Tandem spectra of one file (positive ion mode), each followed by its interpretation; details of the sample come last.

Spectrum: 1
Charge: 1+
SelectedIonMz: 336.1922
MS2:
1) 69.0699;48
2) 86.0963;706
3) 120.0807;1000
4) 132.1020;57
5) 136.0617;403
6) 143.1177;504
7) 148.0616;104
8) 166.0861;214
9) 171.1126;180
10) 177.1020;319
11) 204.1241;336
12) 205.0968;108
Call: Tentatively Gly-Leu-Phe, CC(C)CC(NC(=O)CN)C(=O)NC(Cc1ccccc1)C(=O)O or a related isomer (C17H25N3O4, [M+H]+). Estimated probability 0.52. Retention 4.3 min.
Candidates for C17H25N3O4 [M+H]+, with the chance of each: Gly-Ile-Phe, CCC(C)C(NC(=O)CN)C(=O)NC(Cc1ccccc1)C(=O)O: 0.22; Gly-Leu-Phe, CC(C)CC(NC(=O)CN)C(=O)NC(Cc1ccccc1)C(=O)O: 0.19; other: 0.59
Annotated peaks: 205.0968 C11H13N2O2+; 177.1020 C10H13N2O+; 171.1126 C8H15N2O2+; 166.0861 C9H12NO2+; 143.1177 C7H15N2O+; 132.1020 C6H14NO2+; 120.0807 C8H10N+; 86.0963 C5H12N+; 69.0699 C5H9+

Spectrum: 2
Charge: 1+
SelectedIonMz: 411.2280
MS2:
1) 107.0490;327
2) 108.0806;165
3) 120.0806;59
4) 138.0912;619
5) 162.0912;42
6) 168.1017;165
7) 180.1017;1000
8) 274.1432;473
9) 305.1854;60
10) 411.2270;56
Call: Likely formula C24H30N2O4 ([M+H]+, ion C24H31N2O4+). Estimated probability 0.89. Retention 4.3 min.
Annotated peaks: 411.2270 precursor; 305.1854 C17H25N2O3+; 274.1432 C16H20NO3+; 180.1017 C10H14NO2+; 168.1017 C9H14NO2+; 162.0912 C10H12NO+; 138.0912 C8H12NO+; 120.0806 C8H10N+; 108.0806 C7H10N+; 107.0490 C7H7O+

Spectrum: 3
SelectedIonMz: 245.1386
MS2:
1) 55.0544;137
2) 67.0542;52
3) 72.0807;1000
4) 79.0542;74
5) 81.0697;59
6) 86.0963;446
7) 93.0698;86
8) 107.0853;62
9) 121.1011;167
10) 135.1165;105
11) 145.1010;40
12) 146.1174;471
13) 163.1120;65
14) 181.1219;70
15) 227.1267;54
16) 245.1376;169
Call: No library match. No formula scored well. By mass alone: 135.1165 C10H15+, 121.1011 C9H13+, 107.0853 C8H11+, 93.0698 C7H9+, 86.0963 C5H12N+, 81.0697 C6H9+, 79.0542 C6H7+, 72.0807 C4H10N+, 67.0542 C5H7+, 55.0544 C4H7+. Commonly read as 86.0963 (leucine or isoleucine immonium), though other structures fit. Retention 4.3 min.

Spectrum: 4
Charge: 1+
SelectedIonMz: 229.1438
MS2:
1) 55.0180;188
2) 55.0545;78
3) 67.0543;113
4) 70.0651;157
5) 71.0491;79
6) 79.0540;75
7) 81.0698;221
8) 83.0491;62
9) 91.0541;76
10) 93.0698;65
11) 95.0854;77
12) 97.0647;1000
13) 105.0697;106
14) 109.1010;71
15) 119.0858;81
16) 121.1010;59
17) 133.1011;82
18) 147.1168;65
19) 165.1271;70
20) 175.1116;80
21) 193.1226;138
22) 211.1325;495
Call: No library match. No formula scored well. Losses from the precursor: H2O to 211.1325, 2 H2O to 193.1226. By mass alone: 165.1271 C11H17O+, 121.1010 C9H13+, 109.1010 C8H13+, 97.0647 C6H9O+, 95.0854 C7H11+, 93.0698 C7H9+, 83.0491 C5H7O+, 81.0698 C6H9+, 79.0540 C6H7+, 71.0491 C4H7O+, 70.0651 C4H8N+, 67.0543 C5H7+, 55.0545 C4H7+, 55.0180 C3H3O+. Commonly read as 70.0651 (proline immonium), though other structures fit. Retention 4.3 min.

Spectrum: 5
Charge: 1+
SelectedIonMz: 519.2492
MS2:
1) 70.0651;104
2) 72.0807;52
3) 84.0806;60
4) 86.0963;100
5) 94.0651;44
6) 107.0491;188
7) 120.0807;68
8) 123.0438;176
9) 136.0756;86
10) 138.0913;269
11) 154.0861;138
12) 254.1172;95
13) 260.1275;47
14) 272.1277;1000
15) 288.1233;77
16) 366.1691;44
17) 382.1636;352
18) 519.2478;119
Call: Best ion formula, uncertain: C30H35N2O6+. Estimated probability 0.66. Retention 4.4 min.
Annotated peaks: 519.2478 precursor; 382.1636 C22H24NO5+; 366.1691 C22H24NO4+; 288.1233 C16H18NO4+; 272.1277 C16H18NO3+; 260.1275 C15H18NO3+; 254.1172 C16H16NO2+; 154.0861 C8H12NO2+; 138.0913 C8H12NO+; 136.0756 C8H10NO+; 123.0438 C7H7O2+; 120.0807 C8H10N+; 107.0491 C7H7O+; 94.0651 C6H8N+; 86.0963 C5H12N+; 84.0806 C5H10N+; 72.0807 C4H10N+; 70.0651 C4H8N+

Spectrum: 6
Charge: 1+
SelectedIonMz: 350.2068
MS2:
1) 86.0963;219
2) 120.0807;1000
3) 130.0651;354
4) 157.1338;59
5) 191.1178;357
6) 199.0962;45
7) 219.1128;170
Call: Tentatively Ala-Phe-Ile, CCC(C)C(NC(=O)C(Cc1ccccc1)NC(=O)C(C)N)C(=O)O or a related isomer (C18H27N3O4, [M+H]+). Estimated probability 0.51. Retention 4.3 min.
Candidates for C18H27N3O4 [M+H]+, with the chance of each: Ala-Phe-Leu, CC(C)CC(NC(=O)C(Cc1ccccc1)NC(=O)C(C)N)C(=O)O: 0.16; Ala-Phe-Ile, CCC(C)C(NC(=O)C(Cc1ccccc1)NC(=O)C(C)N)C(=O)O: 0.12; other: 0.72
Annotated peaks: 219.1128 C12H15N2O2+; 199.0962 C10H15O4+; 191.1178 C11H15N2O+; 157.1338 C8H17N2O+; 130.0651 C9H8N+; 120.0807 C8H10N+; 86.0963 C5H12N+

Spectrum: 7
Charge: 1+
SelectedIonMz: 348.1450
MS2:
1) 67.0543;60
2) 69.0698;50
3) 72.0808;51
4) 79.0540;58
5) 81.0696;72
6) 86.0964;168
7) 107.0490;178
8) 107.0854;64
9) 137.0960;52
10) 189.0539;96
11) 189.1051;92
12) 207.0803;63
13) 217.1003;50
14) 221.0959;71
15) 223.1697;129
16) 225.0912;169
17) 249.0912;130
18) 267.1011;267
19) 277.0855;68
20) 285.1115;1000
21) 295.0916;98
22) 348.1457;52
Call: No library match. Candidate ion formulas, none certain: C18H22NO6+ (86% of fragment height). By mass alone: 137.0960 C9H13O+, 107.0854 C8H11+, 107.0490 C7H7O+, 86.0964 C5H12N+, 81.0696 C6H9+, 79.0540 C6H7+, 72.0808 C4H10N+, 69.0698 C5H9+, 67.0543 C5H7+. Commonly read as 86.0964 (leucine or isoleucine immonium), though other structures fit. Retention 4.4 min.

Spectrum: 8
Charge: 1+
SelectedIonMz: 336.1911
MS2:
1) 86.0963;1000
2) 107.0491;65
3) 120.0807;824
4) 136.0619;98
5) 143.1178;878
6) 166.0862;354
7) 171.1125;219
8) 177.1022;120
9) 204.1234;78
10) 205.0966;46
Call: Tentatively Gly-Leu-Phe, CC(C)CC(NC(=O)CN)C(=O)NC(Cc1ccccc1)C(=O)O or a related isomer (C17H25N3O4, [M+H]+). Estimated probability 0.52. Retention 4.4 min.
Candidates for C17H25N3O4 [M+H]+, with the chance of each: Gly-Ile-Phe, CCC(C)C(NC(=O)CN)C(=O)NC(Cc1ccccc1)C(=O)O: 0.22; Gly-Leu-Phe, CC(C)CC(NC(=O)CN)C(=O)NC(Cc1ccccc1)C(=O)O: 0.19; other: 0.59
Annotated peaks: 205.0966 C11H13N2O2+; 204.1234 C9H18NO4+; 177.1022 C10H13N2O+; 171.1125 C8H15N2O2+; 166.0862 C9H12NO2+; 143.1178 C7H15N2O+; 120.0807 C8H10N+; 107.0491 C7H7O+; 86.0963 C5H12N+

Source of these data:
Organism: Mus musculus
Instrument: Q Exactive
Study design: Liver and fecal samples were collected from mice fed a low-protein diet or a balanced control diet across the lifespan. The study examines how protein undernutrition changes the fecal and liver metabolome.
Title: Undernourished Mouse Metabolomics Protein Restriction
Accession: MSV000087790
